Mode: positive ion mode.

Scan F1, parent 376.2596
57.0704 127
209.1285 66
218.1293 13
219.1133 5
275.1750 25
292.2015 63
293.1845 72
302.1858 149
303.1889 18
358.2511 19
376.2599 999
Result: [M+H]+ of C21H33N3O3, probably CC(C)(C)C(=O)Nc1cc(NC(=O)C(C)(C)C)cc(NC(=O)C(C)(C)C)c1. Class: Benzene and substituted derivatives. Retention time: 4.7 min.
Peak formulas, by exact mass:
376.2599: precursor
358.2511: C21H32N3O2+ (loss of H2O)
302.1858: C17H24N3O2+ (loss of C4H10O)
292.2015: C16H26N3O2+ (loss of C5H8O)
275.1750: C16H23N2O2+
218.1293: C12H16N3O+
209.1285: C11H17N2O2+
57.0704: C4H9+
Structure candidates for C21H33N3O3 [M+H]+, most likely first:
0.76 CC(C)(C)C(=O)Nc1cc(NC(=O)C(C)(C)C)cc(NC(=O)C(C)(C)C)c1
0.24 other

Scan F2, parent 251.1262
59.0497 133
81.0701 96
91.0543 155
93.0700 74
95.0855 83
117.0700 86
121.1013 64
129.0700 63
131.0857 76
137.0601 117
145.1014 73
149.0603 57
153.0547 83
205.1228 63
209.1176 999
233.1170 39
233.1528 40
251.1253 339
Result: Tentatively the lipid FA 12:2;O2 (C12H20O4, [M+Na]+). This ion alone may not settle the call. Retention time: 4.7 min.
Peak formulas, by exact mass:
251.1253: precursor
209.1176: C12H17O3+ (loss of H3NaO)
153.0547: C8H9O3+ (loss of C4H11NaO)
149.0603: C9H9O2+
145.1014: C11H13+
137.0601: C8H9O2+
131.0857: C10H11+
129.0700: C10H9+
121.1013: C9H13+
117.0700: C9H9+
95.0855: C7H11+
93.0700: C7H9+
91.0543: C7H7+
81.0701: C6H9+
59.0497: C3H7O+

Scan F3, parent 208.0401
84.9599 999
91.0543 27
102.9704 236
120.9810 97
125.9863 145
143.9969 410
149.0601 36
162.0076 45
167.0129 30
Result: Likely calcium adduct ion: CaC7H10N3O2+. Retention time: 4.8 min.

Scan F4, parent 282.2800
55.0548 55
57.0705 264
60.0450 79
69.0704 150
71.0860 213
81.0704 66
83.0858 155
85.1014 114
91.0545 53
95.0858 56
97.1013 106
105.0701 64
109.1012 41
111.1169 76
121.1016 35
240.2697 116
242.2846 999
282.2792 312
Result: Best ion formula, uncertain: C18H36NO+. Retention time: 5.0 min.
Peak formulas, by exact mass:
282.2792: precursor
240.2697: C16H34N+ (loss of C2H2O)
111.1169: C8H15+
109.1012: C8H13+
105.0701: C8H9+
97.1013: C7H13+
95.0858: C7H11+
91.0545: C7H7+
85.1014: C6H13+
83.0858: C6H11+
81.0704: C6H9+
71.0860: C5H11+
69.0704: C5H9+
60.0450: C2H6NO+
57.0705: C4H9+
55.0548: C4H7+
Structure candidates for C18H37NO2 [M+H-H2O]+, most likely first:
0.08 N-[(2S,3R)-3-hydroxyhexadecan-2-yl]acetamide, CCCCCCCCCCCCCC(O)C(C)NC(C)=O
0.05 N-(16-hydroxyhexadecyl)acetamide, CC(=O)NCCCCCCCCCCCCCCCCO
0.03 N-(1-hydroxyhexadecan-2-yl)acetamide, CCCCCCCCCCCCCCC(CO)NC(C)=O
0.84 other

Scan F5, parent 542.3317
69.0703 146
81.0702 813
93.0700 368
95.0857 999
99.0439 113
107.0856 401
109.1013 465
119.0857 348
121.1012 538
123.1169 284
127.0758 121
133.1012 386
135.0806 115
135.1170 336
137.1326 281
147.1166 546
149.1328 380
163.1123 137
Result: Formula candidates: C28H48NO9+, score 0.71. Under C28H48NO9+: fragment formulas: 163.1123 C11H15O+, 149.1328 C11H17+, 147.1166 C11H15+, 137.1326 C10H17+, 135.1170 C10H15+, 135.0806 C9H11O+, 133.1012 C10H13+, 127.0758 C7H11O2+, 123.1169 C9H15+, 121.1012 C9H13+, 119.0857 C9H11+, 109.1013 C8H13+, 107.0856 C8H11+, 99.0439 C5H7O2+, 95.0857 C7H11+, 93.0700 C7H9+, 81.0702 C6H9+, 69.0703 C5H9+. Retention time: 5.0 min.

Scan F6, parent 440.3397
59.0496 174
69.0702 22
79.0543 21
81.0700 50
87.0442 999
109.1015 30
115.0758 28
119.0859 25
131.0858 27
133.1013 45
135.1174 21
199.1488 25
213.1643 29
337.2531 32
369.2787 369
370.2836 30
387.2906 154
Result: Best ion formula, uncertain: C25H46NO5+. A better scan would help confirm this. Retention time: 4.9 min.
Peak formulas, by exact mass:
387.2906: C25H39O3+ (loss of 2 H2O + NH3)
369.2787: C25H37O2+ (loss of H9NO3)
133.1013: C10H13+
87.0442: C4H7O2+
81.0700: C6H9+
59.0496: C3H7O+

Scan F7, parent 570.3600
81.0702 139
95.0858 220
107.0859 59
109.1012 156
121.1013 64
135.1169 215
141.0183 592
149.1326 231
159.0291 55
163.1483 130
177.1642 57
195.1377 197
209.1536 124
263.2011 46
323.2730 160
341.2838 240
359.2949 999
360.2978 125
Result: By mass alone: 163.1483 C12H19+, 149.1326 C11H17+, 135.1169 C10H15+, 121.1013 C9H13+, 109.1012 C8H13+, 107.0859 C8H11+, 95.0858 C7H11+, 81.0702 C6H9+. Formula candidates: C37H48NO4+, score 0.24. Retention time: 4.8 min.

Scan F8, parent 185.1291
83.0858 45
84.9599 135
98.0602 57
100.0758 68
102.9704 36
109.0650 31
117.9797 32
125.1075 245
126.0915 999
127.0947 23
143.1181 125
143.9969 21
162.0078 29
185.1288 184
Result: C9H17N2O2+; most likely C9H16N2O2 as [M+H]+. No structure assigned. Retention time: 4.8 min.
Peak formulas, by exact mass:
185.1288: precursor
143.1181: C7H15N2O+ (loss of C2H2O)
126.0915: C7H12NO+ (loss of C2H5NO)
125.1075: C7H13N2+ (loss of C2H4O2)
100.0758: C5H10NO+ (loss of C4H7NO)
98.0602: C5H8NO+ (loss of C4H9NO)
83.0858: C6H11+
Structure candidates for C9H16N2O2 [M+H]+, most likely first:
0.43 N-[3-(2-oxopyrrolidin-1-yl)propyl]acetamide, CC(=O)NCCCN1CCCC1=O
0.57 other

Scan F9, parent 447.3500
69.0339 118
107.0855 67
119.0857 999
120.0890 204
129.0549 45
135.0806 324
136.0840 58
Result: By mass alone: 135.0806 C9H11O+, 119.0857 C9H11+, 107.0855 C8H11+, 69.0339 C4H5O+. Formula candidates: C25H51O4S+, score 0.21. Retention time: 4.8 min.

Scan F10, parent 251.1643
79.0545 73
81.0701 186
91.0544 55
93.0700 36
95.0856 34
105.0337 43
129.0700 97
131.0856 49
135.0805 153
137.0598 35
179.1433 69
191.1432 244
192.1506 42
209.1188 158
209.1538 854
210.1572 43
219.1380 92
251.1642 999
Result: C15H23O3+; most likely C15H22O3 as [M+H]+. No structure assigned. Retention time: 5.0 min.
Peak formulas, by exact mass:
251.1642: precursor
219.1380: C14H19O2+ (loss of CH4O)
209.1538: C13H21O2+ (loss of C2H2O)
191.1432: C13H19O+ (loss of C2H4O2)
179.1433: C12H19O+ (loss of C3H4O2)
137.0598: C8H9O2+
135.0805: C9H11O+
131.0856: C10H11+
129.0700: C10H9+
105.0337: C7H5O+
93.0700: C7H9+
91.0544: C7H7+
81.0701: C6H9+
79.0545: C6H7+

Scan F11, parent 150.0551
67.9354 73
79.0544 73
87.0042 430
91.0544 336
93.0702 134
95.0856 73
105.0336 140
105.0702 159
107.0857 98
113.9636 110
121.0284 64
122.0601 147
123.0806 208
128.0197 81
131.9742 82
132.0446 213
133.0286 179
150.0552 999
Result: Ion formula C8H8NO2+; adduct and structure open. Retention time: 5.1 min.

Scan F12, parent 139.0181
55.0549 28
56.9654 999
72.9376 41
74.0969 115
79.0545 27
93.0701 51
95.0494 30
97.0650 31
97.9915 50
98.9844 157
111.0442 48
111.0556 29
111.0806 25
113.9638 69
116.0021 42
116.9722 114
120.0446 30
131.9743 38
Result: Likely calcium adduct ion: CaC4H7N2O+. Retention time: 5.0 min.

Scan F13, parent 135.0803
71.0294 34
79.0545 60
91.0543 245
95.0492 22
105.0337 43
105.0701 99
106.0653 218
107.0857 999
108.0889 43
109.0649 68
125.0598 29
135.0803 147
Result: C9H11O+; most likely C9H10O as [M+H]+. No structure assigned. Class: Benzene and substituted derivatives. Retention time: 4.8 min.
Peak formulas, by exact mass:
135.0803: precursor
109.0649: C7H9O+ (loss of C2H2)
107.0857: C8H11+ (loss of CO)
105.0701: C8H9+ (loss of CH2O)
105.0337: C7H5O+ (loss of C2H6)
91.0543: C7H7+ (loss of C2H4O)
79.0545: C6H7+ (loss of C3H4O)
Structure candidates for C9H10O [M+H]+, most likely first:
0.15 3,4-Dimethylbenzaldehyde, Cc1ccc(C=O)cc1C
0.07 2,4-Dimethylbenzaldehyde, Cc1ccc(C=O)c(C)c1
0.04 3,5-Dimethylbenzaldehyde, Cc1cc(C)cc(C=O)c1
0.74 other

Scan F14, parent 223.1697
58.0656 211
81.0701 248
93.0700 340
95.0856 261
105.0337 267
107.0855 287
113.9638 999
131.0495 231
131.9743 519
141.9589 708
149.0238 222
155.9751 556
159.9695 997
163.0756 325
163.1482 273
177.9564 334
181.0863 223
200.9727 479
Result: Best ion formula, uncertain: C14H23O2+. Much of the strong signal is not assigned to this ion. Retention time: 4.7 min.

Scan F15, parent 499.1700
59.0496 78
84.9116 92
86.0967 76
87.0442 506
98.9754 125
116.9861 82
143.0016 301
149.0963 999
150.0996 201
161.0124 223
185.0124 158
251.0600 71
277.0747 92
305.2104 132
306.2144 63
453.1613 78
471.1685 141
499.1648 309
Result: By mass alone: 149.0963 C10H13O+, 87.0442 C4H7O2+, 86.0967 C5H12N+, 59.0496 C3H7O+. Retention time: 4.9 min.

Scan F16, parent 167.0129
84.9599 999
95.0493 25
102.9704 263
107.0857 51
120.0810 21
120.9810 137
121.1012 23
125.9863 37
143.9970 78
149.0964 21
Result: Likely inorganic or metal-containing ion. Retention time: 4.9 min.

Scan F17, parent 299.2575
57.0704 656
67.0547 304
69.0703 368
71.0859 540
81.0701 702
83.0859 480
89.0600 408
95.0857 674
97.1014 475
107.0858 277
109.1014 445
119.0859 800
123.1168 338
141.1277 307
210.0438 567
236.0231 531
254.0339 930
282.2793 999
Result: C18H35O3+; most likely C18H34O3 as [M+H]+. No structure assigned. Retention time: 5.0 min.
Peak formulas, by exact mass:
141.1277: C9H17O+
123.1168: C9H15+
119.0859: C9H11+
109.1014: C8H13+
107.0858: C8H11+
97.1014: C7H13+
95.0857: C7H11+
83.0859: C6H11+
81.0701: C6H9+
71.0859: C5H11+
69.0703: C5H9+
67.0547: C5H7+
57.0704: C4H9+

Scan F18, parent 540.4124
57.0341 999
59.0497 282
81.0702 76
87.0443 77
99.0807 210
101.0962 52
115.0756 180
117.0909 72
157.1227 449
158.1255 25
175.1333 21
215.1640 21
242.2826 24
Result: C27H58NO9+; most likely C27H54O9 as [M+NH4]+. No structure assigned. Class: Organooxygen compounds. Retention time: 5.0 min.
Peak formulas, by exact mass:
157.1227: C9H17O2+
117.0909: C6H13O2+
115.0756: C6H11O2+
101.0962: C6H13O+
99.0807: C6H11O+
87.0443: C4H7O2+
81.0702: C6H9+
59.0497: C3H7O+
57.0341: C3H5O+
Structure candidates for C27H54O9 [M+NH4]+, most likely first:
0.19 C=CCOCC(C)OCC(C)OCC(C)OCC(C)OCC(C)OCC(C)OCC(C)OCC(C)O (in silico)
0.03 C=CCOC(C)COC(C)COC(C)COC(C)COC(C)COC(C)COC(C)COC(C)CO (in silico)
0.78 other

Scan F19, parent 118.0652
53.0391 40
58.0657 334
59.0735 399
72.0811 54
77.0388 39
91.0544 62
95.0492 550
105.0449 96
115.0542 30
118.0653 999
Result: Ion formula C8H8N+; adduct and structure open. Retention time: 4.8 min.

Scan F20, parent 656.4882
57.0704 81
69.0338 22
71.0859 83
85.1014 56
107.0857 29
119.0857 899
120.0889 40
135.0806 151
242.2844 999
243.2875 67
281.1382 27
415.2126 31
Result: Formula candidates: C40H66NO6+, score 0.81. Under C40H66NO6+: fragments: 242.2844 C16H36N+, 135.0806 C9H11O+, 119.0857 C9H11+, 85.1014 C6H13+, 71.0859 C5H11+, 57.0704 C4H9+. Retention time: 4.9 min.

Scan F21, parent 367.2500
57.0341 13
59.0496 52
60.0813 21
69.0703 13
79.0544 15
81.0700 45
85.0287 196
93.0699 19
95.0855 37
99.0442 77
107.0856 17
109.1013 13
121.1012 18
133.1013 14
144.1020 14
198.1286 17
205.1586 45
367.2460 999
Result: Best ion formula, uncertain: C21H35O5+. A better scan would help confirm this. Retention time: 4.8 min.
Peak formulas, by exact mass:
367.2460: precursor
205.1586: C14H21O+
133.1013: C10H13+
121.1012: C9H13+
109.1013: C8H13+
107.0856: C8H11+
99.0442: C5H7O2+
95.0855: C7H11+
93.0699: C7H9+
85.0287: C4H5O2+
81.0700: C6H9+
79.0544: C6H7+
69.0703: C5H9+
59.0496: C3H7O+
57.0341: C3H5O+

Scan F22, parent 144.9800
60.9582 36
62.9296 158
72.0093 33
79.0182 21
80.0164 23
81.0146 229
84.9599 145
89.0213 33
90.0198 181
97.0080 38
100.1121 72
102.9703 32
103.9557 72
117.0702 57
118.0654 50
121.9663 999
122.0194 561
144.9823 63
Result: Likely inorganic or metal-containing ion. A better scan would help confirm this. Retention time: 4.7 min.

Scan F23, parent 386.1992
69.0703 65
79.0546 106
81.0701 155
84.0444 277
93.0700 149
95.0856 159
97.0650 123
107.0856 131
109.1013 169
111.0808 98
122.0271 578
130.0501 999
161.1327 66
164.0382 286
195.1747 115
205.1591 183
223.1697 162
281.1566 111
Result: C19H32NO5S+; most likely C19H31NO5S as [M+H]+. No structure assigned. Class: Carboxylic acids and derivatives. Retention time: 4.7 min.
Peak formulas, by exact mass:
281.1566: C16H25O2S+
223.1697: C14H23O2+
205.1591: C14H21O+
195.1747: C13H23O+
164.0382: C5H10NO3S+
161.1327: C12H17+
130.0501: C5H8NO3+
122.0271: C3H8NO2S+
111.0808: C7H11O+
109.1013: C8H13+
107.0856: C8H11+
97.0650: C6H9O+
95.0856: C7H11+
93.0700: C7H9+
84.0444: C4H6NO+
81.0701: C6H9+
79.0546: C6H7+
69.0703: C5H9+

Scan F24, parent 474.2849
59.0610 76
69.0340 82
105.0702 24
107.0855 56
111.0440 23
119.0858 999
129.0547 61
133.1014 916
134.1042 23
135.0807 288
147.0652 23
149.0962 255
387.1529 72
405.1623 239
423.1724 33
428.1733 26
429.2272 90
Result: Best ion formula, uncertain: C27H40NO6+. Retention time: 5.0 min.
Peak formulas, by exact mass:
429.2272: C25H33O6+ (loss of C2H7N)
149.0962: C10H13O+
135.0807: C9H11O+
133.1014: C10H13+
129.0547: C6H9O3+
119.0858: C9H11+
107.0855: C8H11+
69.0340: C4H5O+

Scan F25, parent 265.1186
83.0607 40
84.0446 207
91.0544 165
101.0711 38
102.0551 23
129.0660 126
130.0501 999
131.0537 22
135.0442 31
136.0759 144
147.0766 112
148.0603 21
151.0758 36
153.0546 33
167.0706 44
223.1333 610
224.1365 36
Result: [M+H]+ of C13H16N2O4, probably Phenylacetylglutamine, NC(=O)CCC(NC(=O)Cc1ccccc1)C(=O)O. Class: Carboxylic acids and derivatives. Retention time: 5.1 min.
Peak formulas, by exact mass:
167.0706: C9H11O3+ (loss of C4H6N2O)
147.0766: C5H11N2O3+
136.0759: C8H10NO+
130.0501: C5H8NO3+
129.0660: C5H9N2O2+
91.0544: C7H7+ benzyl/tropylium
84.0446: C4H6NO+
Structure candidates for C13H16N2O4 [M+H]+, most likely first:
0.83 Phenylacetylglutamine, NC(=O)CCC(NC(=O)Cc1ccccc1)C(=O)O
0.17 other

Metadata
Species: Homo sapiens
Acquired on: Q Exactive
Material: urine
Method: C18 positive ESI, Q Exactive
Clinical group: healthy
Extract: methanol
Project: Amerindians UrbanizationGradient
Repository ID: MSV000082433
